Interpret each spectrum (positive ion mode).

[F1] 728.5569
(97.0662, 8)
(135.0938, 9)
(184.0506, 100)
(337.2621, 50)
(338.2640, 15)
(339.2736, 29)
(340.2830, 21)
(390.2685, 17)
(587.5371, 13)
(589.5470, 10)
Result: A weak lead: PE O-36:3, C41H78NO7P, [M+H]+. It comes off at 5.3 min.
Fragment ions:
  337.2621 = C20H35NO3+•
  340.2830 = C20H38NO3+
  587.5371 = C39H71O3+ (loss of C2H8NO4P)

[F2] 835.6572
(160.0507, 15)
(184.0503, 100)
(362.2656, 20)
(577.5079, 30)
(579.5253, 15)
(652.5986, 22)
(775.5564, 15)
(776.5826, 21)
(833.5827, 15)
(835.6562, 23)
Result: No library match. No formula scored well. Losses from the precursor: C3H9N to 776.5826. It comes off at 5.4 min.

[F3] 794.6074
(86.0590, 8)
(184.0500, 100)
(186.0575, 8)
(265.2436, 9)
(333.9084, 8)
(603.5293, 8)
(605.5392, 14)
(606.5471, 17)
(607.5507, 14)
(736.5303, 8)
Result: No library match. No formula scored well. Low-mass fragments fit 86.0590 C4H8NO+. It comes off at 5.0 min.

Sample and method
Acquired on: maXis
Sample: run type: pooled QC; method: C18 reversed-phase, positive ESI, maXis qTOF
Data set: Cross Sectional CF Sputum Samples
MassIVE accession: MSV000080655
